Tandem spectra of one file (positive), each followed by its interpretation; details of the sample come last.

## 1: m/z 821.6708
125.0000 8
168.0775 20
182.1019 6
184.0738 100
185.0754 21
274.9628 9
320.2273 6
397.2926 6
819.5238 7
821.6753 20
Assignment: Best ion formula, uncertain: C45H94N2O8P+. Confidence 0.62. RT = 567 s.
Fragment ions: 125.0000 C2H6O4P+; 168.0775 C5H15NO3P+; 182.1019 C6H16NO5+; 184.0738 C5H15NO4P+; 821.6753 C45H94N2O8P+ precursor

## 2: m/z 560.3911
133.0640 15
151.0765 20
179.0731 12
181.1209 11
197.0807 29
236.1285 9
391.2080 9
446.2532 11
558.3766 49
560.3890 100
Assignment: Best ion formula, uncertain: C31H55NNaO6+. A better scan would help confirm this. Confidence 0.66. RT = 613 s.
Fragment ions: 133.0640 C9H9O+; 151.0765 C9H11O2+; 181.1209 C9H18NaO2+; 197.0807 C10H13O4+; 236.1285 C13H18NO3+; 391.2080 C20H32NaO6+; 446.2532 C23H37NNaO6+; 560.3890 C31H55NNaO6+ precursor

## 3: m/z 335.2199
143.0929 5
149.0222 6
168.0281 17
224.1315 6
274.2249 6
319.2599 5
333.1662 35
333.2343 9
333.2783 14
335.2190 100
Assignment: Best ion formula, uncertain: C18H32NaO4+. This ion alone may not settle the call. RT = 557 s

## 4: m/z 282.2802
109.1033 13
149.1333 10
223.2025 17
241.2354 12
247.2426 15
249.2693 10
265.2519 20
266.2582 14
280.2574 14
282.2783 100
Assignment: Best ion formula, uncertain: C18H36NO+. RT = 545 s

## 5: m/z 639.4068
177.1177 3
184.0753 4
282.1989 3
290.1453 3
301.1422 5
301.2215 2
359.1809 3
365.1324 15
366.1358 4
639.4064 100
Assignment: Best ion formula, uncertain: C33H60NaO10+. This ion alone may not settle the call. RT = 478 s

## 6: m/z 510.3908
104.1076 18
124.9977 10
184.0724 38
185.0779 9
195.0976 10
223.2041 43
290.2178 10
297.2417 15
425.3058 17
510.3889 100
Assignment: C26H57NO6P+; most likely C26H56NO6P as [M+H]+. No structure assigned. RT = 506 s

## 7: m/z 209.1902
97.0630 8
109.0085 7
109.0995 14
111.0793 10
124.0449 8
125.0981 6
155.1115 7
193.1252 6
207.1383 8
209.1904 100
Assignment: Best ion formula, uncertain: C14H25O+. A better scan would help confirm this. RT = 536 s

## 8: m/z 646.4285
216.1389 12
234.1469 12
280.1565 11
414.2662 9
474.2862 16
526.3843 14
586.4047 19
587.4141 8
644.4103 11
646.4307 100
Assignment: C35H61NNaO8+; most likely C35H61NO8 as [M+Na]+. No structure assigned. A better scan would help confirm this. Confidence 0.71. RT = 619 s.
Fragment ions: 216.1389 C14H18NO+; 234.1469 C12H21NNaO2+; 280.1565 C15H22NO4+; 474.2862 C25H41NNaO6+; 586.4047 C33H57NNaO6+ loss of C2H4O2; 646.4307 C35H61NNaO8+ precursor

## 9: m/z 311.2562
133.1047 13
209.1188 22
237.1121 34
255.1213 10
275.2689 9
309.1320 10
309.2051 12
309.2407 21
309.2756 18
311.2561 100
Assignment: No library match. No formula scored well. RT = 505 s

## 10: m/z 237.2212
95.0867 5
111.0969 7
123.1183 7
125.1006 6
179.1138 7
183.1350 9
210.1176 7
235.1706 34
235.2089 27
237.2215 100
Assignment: Best ion formula, uncertain: C16H29O+. A better scan would help confirm this. RT = 599 s

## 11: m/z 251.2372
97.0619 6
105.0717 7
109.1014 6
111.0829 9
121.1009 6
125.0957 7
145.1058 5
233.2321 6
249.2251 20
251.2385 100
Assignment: Best ion formula, uncertain: C17H31O+. RT = 579 s

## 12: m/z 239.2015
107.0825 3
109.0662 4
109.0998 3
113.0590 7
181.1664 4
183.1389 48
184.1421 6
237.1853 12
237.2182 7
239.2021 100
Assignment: Best ion formula, uncertain: C15H27O2+. Confidence 0.82. RT = 499 s.
Fragment ions: 109.0662 C7H9O+; 113.0590 C6H9O2+; 183.1389 C11H19O2+ loss of C4H8; 239.2021 C15H27O2+ precursor

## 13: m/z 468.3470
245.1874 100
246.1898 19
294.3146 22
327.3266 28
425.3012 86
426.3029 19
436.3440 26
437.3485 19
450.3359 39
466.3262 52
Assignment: Best ion formula, uncertain: C30H46NO3+. A better scan would help confirm this. RT = 504 s

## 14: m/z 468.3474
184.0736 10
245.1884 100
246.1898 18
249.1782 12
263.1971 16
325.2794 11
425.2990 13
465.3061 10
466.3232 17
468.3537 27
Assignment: Best ion formula, uncertain: C30H46NO3+. RT = 495 s

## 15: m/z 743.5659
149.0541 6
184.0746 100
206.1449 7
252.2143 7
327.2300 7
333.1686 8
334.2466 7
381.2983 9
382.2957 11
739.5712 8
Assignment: A weak lead: SM 36:3;O3, C41H79N2O7P, [M+H]+. Confidence 0.53. RT = 584 s.
Fragment ions: 382.2957 C22H40NO4+

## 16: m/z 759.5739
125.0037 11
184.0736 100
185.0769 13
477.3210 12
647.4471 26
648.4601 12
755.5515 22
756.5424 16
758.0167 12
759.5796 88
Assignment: A weak lead: PC 34:2, C42H80NO8P, [M+H]+. What was isolated is the M+1 isotope of that ion. Confidence 0.51. RT = 618 s

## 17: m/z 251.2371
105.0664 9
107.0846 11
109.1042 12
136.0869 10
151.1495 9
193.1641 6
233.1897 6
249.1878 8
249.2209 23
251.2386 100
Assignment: Best ion formula, uncertain: C17H31O+. RT = 585 s

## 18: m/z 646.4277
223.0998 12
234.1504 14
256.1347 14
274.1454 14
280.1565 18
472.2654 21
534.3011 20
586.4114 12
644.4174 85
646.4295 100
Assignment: Best ion formula, uncertain: C35H61NNaO8+. A better scan would help confirm this. Confidence 0.62. RT = 612 s.
Fragment ions: 234.1504 C14H20NO2+; 256.1347 C16H18NO2+; 274.1454 C16H20NO3+; 280.1565 C15H22NO4+; 472.2654 C25H39NNaO6+; 534.3011 C27H45NNaO8+; 646.4295 C35H61NNaO8+ precursor

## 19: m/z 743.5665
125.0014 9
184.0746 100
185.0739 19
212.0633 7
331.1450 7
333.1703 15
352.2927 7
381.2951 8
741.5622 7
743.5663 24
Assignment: Best ion formula, uncertain: C39H81N2NaO7P+. This ion alone may not settle the call. Confidence 0.71. RT = 587 s

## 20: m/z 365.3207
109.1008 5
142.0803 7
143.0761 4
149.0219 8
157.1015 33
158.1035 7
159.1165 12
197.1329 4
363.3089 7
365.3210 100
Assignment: Best ion formula, uncertain: C27H41+. This ion alone may not settle the call. Confidence 0.73. RT = 609 s.
Fragment ions: 109.1008 C8H13+; 157.1015 C12H13+; 159.1165 C12H15+; 197.1329 C15H17+; 365.3210 C27H41+ precursor

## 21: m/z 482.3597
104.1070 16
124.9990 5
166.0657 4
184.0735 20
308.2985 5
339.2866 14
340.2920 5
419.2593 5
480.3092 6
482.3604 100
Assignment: Composition C24H53NO6P+; not identified further. A better scan would help confirm this. RT = 462 s

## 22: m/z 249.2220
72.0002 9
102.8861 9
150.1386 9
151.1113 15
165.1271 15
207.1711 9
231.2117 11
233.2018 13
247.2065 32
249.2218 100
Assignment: C17H29O+; most likely C17H28O as [M+H]+. No structure assigned. RT = 526 s

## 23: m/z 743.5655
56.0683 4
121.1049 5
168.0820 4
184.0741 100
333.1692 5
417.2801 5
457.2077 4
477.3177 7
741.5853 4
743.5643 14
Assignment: A weak lead: SM 36:3;O3, C41H79N2O7P, [M+H]+. Confidence 0.53. RT = 618 s.
Fragment ions: 168.0820 C12H10N+; 184.0741 C5H15NO4P+; 417.2801 C22H42O5P+; 743.5643 C41H80N2O7P+ precursor

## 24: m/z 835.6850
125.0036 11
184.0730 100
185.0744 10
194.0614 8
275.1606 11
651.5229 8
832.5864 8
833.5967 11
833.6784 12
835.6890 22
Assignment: A weak lead: PC 38:0, C46H92NO8P, [M+NH4]+. Confidence 0.53. RT = 589 s.
Fragment ions: 184.0730 C5H15NO4P+; 194.0614 C13H8NO+; 275.1606 C12H23N2O5+; 835.6890 C46H96N2O8P+ precursor

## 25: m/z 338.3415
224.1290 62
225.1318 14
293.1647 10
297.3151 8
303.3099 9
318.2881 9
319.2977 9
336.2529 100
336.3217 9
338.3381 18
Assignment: Composition C22H44NO+; not identified further. A better scan would help confirm this. RT = 541 s

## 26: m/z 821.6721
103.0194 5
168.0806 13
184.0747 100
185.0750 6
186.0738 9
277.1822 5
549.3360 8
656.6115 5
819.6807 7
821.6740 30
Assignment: Best ion formula, uncertain: C45H94N2O8P+. Confidence 0.62. RT = 598 s.
Fragment ions: 168.0806 C12H10N+; 656.6115 C40H83NO3P+; 821.6740 C45H94N2O8P+ precursor

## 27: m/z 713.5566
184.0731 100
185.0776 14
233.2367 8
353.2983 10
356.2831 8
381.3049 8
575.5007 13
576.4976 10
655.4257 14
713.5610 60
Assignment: Best ion formula, uncertain: C40H78N2O6P+. Confidence 0.62. RT = 589 s.
Fragment ions: 184.0731 C5H15NO4P+; 713.5610 C40H78N2O6P+ precursor

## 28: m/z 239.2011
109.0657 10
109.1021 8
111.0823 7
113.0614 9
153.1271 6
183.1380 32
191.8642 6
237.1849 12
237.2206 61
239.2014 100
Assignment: Composition C15H27O2+; not identified further. RT = 517 s

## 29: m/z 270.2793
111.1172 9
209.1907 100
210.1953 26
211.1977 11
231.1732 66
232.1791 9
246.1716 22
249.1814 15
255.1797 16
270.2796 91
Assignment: Best ion formula, uncertain: C17H36NO+. Some main peaks are unassigned, so the spectrum may be mixed. RT = 488 s

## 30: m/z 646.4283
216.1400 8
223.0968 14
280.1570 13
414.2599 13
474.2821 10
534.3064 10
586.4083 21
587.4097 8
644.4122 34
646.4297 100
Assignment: Best ion formula, uncertain: C35H61NNaO8+. A better scan would help confirm this. Confidence 0.73. RT = 618 s.
Fragment ions: 216.1400 C14H18NO+; 223.0968 C12H15O4+; 280.1570 C15H22NO4+; 474.2821 C25H41NNaO6+; 534.3064 C27H45NNaO8+; 586.4083 C33H57NNaO6+ loss of C2H4O2; 646.4297 C35H61NNaO8+ precursor

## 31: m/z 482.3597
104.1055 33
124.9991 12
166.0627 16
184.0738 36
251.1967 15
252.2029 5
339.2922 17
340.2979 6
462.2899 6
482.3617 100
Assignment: Likely the lipid LPC O-16:0 (C24H52NO6P, [M+H]+). A better scan would help confirm this. Confidence 0.85. RT = 463 s.
Fragment ions: 124.9991 C2H6O4P+; 166.0627 C5H13NO3P+; 184.0738 C5H15NO4P+; 339.2922 C21H39O3+; 482.3617 C24H53NO6P+ precursor

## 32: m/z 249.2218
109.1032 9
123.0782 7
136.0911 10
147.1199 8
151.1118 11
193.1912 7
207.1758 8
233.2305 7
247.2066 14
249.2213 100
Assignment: Best ion formula, uncertain: C17H29O+. RT = 540 s

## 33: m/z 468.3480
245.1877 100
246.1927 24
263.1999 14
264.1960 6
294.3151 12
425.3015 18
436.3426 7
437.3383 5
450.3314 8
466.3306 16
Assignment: Best ion formula, uncertain: C30H46NO3+. A better scan would help confirm this. RT = 503 s

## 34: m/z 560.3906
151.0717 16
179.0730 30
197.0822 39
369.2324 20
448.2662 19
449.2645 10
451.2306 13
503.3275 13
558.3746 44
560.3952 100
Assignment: Best ion formula, uncertain: C31H55NNaO6+. A better scan would help confirm this. RT = 612 s

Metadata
Organism or sample type: Tunicata
Instrument: Bruker Maxis qTOF
Preparation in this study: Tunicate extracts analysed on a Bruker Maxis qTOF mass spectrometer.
This injection: method: Bruker Maxis qTOF; material: tunicate extract; setting: South Africa marine collection
Dataset: South African Tunicate Collection
Keywords: Tunicates
MassIVE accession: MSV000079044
